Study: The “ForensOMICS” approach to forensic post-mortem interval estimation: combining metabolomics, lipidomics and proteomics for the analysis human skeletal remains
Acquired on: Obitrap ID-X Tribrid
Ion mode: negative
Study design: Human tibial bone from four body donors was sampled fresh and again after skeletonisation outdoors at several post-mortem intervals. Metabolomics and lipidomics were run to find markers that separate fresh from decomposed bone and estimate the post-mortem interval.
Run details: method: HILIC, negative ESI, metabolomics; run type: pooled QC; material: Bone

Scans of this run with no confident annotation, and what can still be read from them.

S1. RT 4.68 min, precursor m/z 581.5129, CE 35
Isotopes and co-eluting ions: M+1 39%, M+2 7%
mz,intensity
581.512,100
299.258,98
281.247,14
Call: Best ion formula, uncertain: C36H69O5-. Likely class: Fatty Acyls.
Peak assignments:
  581.512 C36H69O5- (precursor)
  299.258 C18H35O3-
  281.247 C18H33O2-

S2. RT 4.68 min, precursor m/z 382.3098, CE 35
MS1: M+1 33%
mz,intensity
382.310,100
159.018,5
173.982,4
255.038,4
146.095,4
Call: Best ion formula, uncertain: C26H40NO-. A better scan would help confirm this.

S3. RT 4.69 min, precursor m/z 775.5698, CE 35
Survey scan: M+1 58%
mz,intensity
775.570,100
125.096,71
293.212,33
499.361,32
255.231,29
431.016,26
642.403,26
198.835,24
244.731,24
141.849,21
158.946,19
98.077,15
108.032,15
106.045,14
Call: Ion formula C46H79O9-; adduct and structure open. A better scan would help confirm this.

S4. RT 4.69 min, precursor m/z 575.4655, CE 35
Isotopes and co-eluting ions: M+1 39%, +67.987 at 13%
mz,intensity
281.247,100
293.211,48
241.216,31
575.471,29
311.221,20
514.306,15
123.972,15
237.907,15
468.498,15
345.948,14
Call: Best ion formula, uncertain: C36H63O5-. A better scan would help confirm this.
Peak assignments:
  575.471 C36H63O5- (precursor)
  311.221 C18H31O4-
  293.211 C18H29O3-
  281.247 C18H33O2-
  241.216 C15H29O2-

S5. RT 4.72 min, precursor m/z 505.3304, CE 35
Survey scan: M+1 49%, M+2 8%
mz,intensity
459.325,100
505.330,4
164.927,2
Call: Best ion formula, uncertain: C33H45O4-.
Peak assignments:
  505.330 C33H45O4- (precursor)
  459.325 C32H43O2- (loss of CH2O2)

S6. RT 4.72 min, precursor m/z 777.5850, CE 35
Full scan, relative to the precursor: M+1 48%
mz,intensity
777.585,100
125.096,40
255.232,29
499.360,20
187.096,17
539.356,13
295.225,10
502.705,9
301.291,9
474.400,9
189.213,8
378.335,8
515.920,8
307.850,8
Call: Best ion formula, uncertain: C46H81O9-.
Peak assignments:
  777.585 C46H81O9- (precursor)
  539.356 C30H51O8-
  499.360 C28H51O7-
  301.291 C22H37-
  295.225 C18H31O3-
  255.232 C16H31O2-
  187.096 C9H15O4-
  125.096 C8H13O-

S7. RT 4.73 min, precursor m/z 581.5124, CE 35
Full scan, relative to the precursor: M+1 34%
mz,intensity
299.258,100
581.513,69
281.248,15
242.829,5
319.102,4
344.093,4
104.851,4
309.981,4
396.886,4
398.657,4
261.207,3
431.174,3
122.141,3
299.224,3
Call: Ion C36H69O5-, likely [M-H]- of C36H70O5; structure open. A better scan would help confirm this.
Candidates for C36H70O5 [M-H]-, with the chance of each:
  12-(12-hydroxyoctadecanoyloxy)octadecanoic acid, CCCCCCC(O)CCCCCCCCCCC(=O)OC(CCCCCC)CCCCCCCCCCC(=O)O: 30%
  12-(7-hydroxyoctadecanoyloxy)octadecanoic acid, CCCCCCCCCCCC(O)CCCCCC(=O)OC(CCCCCC)CCCCCCCCCCC(=O)O: 20%
  4-(12-hydroxyoctadecanoyloxy)octadecanoic acid, CCCCCCCCCCCCCCC(CCC(=O)O)OC(=O)CCCCCCCCCCC(O)CCCCCC: 7%
  2-(12-hydroxyoctadecanoyloxy)octadecanoic acid, CCCCCCCCCCCCCCCCC(OC(=O)CCCCCCCCCCC(O)CCCCCC)C(=O)O: 6%
  17-(17-carboxyheptadecan-2-yloxy)octadecanoic acid, CC(CCCCCCCCCCCCCCCC(=O)O)OC(C)CCCCCCCCCCCCCCCC(=O)O: 3%
  something else: 34%
Peak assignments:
  581.513 C36H69O5- (precursor)
  299.258 C18H35O3-
  281.248 C18H33O2-

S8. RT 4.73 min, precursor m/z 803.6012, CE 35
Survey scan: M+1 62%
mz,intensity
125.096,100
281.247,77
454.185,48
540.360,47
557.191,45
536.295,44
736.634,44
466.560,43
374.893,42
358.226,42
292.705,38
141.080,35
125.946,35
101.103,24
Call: Ion formula C48H83O9-; adduct and structure open. A better scan would help confirm this. Much of the strong signal is not assigned to this ion.

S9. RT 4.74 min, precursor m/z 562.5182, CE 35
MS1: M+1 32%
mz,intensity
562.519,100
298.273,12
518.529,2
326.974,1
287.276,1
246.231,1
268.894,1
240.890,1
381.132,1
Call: Ion C36H68NO3-, likely [M-H]- of C36H69NO3; structure open. A better scan would help confirm this.
Peak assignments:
  562.519 C36H68NO3- (precursor)
  518.529 C35H68NO- (loss of CO2)
  298.273 C18H36NO2-
  287.276 C21H35-

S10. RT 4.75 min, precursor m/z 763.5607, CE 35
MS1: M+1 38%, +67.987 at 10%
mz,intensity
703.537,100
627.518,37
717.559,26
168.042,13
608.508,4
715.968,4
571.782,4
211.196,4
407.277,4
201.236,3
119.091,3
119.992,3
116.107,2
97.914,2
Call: Best ion formula, uncertain: C40H80N2O9P-. A better scan would help confirm this.
Peak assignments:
  703.537 C38H76N2O7P- (loss of C2H4O2)
  168.042 C4H11NO4P-

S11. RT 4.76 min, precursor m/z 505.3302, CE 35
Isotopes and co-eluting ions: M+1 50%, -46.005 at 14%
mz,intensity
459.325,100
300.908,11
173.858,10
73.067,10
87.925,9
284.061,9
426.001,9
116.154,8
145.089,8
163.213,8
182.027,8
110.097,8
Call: Ion formula C33H45O4-; adduct and structure open. A better scan would help confirm this.
Peak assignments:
  459.325 C32H43O2- (loss of CH2O2)

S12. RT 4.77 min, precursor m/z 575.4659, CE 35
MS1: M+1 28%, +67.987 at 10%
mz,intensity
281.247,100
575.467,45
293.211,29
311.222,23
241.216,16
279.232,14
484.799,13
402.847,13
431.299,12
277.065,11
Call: Best ion formula, uncertain: C36H63O5-. Likely class: Fatty Acyls.
Peak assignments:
  575.467 C36H63O5- (precursor)
  311.222 C18H31O4-
  293.211 C18H29O3-
  281.247 C18H33O2-
  279.232 C18H31O2-
  241.216 C15H29O2-

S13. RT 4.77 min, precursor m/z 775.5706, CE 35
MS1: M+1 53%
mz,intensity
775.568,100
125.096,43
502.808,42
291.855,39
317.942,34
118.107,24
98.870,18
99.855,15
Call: Ion formula C46H79O9-; adduct and structure open. A better scan would help confirm this. Much of the strong signal is not assigned to this ion.

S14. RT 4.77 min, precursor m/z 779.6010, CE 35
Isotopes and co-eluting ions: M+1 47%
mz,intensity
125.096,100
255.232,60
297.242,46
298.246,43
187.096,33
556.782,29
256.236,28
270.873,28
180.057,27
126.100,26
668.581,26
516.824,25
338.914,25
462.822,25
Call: Ion formula C46H83O9-; adduct and structure open. A better scan would help confirm this. Much of the strong signal is not assigned to this ion.

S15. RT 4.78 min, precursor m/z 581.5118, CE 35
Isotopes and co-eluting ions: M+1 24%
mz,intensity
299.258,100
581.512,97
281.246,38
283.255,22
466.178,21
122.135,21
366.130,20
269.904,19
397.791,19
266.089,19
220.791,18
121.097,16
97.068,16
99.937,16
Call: Ion C36H69O5-, likely [M-H]- of C36H70O5; structure open.

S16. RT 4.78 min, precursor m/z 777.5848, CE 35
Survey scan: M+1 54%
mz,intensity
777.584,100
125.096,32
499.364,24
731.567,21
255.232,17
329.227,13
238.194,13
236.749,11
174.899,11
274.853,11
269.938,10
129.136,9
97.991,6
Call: Best ion formula, uncertain: C46H81O9-.
Peak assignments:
  777.584 C46H81O9- (precursor)
  499.364 C28H51O7-
  329.227 C25H29-
  255.232 C16H31O2-
  125.096 C8H13O-

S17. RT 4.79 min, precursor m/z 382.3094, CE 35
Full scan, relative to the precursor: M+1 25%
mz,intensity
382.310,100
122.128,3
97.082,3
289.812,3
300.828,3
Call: Best ion formula, uncertain: C26H40NO-. A better scan would help confirm this.

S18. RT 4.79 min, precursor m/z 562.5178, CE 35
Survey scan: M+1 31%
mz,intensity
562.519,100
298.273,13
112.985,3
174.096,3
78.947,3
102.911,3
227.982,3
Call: Best ion formula, uncertain: C36H68NO3-. A better scan would help confirm this.

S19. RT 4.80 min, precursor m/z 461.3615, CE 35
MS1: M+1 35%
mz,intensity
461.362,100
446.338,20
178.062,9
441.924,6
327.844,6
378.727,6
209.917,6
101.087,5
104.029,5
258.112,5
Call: Ion formula C29H49O4-; adduct and structure open. A better scan would help confirm this.

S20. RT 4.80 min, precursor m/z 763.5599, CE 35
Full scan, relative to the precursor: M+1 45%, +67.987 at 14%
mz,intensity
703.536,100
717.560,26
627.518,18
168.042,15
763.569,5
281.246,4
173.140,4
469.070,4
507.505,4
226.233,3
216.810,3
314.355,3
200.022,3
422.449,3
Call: Best ion formula, uncertain: C40H80N2O9P-. A better scan would help confirm this.
Peak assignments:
  703.536 C38H76N2O7P- (loss of C2H4O2)
  168.042 C4H11NO4P-

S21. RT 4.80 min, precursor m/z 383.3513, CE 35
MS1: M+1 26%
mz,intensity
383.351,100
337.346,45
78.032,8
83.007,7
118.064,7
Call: Best ion formula, uncertain: C24H47O3-. Likely class: Fatty Acyls.
Peak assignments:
  383.351 C24H47O3- (precursor)
  337.346 C23H45O- (loss of CH2O2)

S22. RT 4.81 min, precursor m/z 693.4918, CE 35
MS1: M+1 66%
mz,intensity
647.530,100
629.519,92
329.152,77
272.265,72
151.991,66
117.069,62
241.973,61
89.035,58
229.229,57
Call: Best ion formula, uncertain: C38H68F3O7-. This ion alone may not settle the call. Much of the strong signal is not assigned to this ion.

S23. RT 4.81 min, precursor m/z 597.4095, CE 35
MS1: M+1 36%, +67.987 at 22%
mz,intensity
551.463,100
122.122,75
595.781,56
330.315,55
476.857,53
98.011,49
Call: Best ion formula, uncertain: C35H58NaO6-. This ion alone may not settle the call. Much of the strong signal is not assigned to this ion.

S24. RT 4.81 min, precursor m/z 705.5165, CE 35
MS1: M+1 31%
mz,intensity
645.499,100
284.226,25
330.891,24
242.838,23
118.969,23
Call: Best ion formula, uncertain: C37H74N2O8P-. A better scan would help confirm this.
Peak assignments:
  645.499 C35H70N2O6P- (loss of C2H4O2)

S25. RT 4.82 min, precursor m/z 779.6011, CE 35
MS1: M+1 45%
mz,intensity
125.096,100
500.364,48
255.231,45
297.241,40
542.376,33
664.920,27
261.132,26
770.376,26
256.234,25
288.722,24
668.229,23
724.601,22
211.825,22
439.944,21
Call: Ion formula C46H83O9-; adduct and structure open. A better scan would help confirm this.

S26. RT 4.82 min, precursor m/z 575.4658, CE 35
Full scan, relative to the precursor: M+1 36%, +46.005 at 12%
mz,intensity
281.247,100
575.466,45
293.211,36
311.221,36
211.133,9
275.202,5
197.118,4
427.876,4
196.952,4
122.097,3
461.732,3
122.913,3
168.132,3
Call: Best ion formula, uncertain: C36H63O5-. Likely class: Fatty Acyls.
Peak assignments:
  575.466 C36H63O5- (precursor)
  311.221 C18H31O4-
  293.211 C18H29O3-
  281.247 C18H33O2-
  275.202 C18H27O2-
  211.133 C12H19O3-
  197.118 C11H17O3-

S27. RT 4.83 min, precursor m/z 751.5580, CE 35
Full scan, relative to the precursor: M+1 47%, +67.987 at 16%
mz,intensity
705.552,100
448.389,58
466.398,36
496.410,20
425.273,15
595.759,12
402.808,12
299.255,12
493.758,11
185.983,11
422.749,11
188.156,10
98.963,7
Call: Best ion formula, uncertain: C41H75N4O8-.
Peak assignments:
  705.552 C40H73N4O6- (loss of CH2O2)
  466.398 C27H52N3O3-
  448.389 C27H50N3O2-
  425.273 C21H37N4O5-
  299.255 C18H35O3-

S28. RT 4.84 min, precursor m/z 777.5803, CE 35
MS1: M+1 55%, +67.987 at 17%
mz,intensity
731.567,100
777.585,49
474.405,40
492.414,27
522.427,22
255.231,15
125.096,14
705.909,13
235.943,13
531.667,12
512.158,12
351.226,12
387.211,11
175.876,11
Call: Ion formula C46H81O9-; adduct and structure open. A better scan would help confirm this.

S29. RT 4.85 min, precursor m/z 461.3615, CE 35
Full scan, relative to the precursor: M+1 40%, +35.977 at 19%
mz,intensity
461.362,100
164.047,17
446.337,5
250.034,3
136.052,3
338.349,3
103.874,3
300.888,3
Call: Best ion formula, uncertain: C29H49O4-. A better scan would help confirm this.
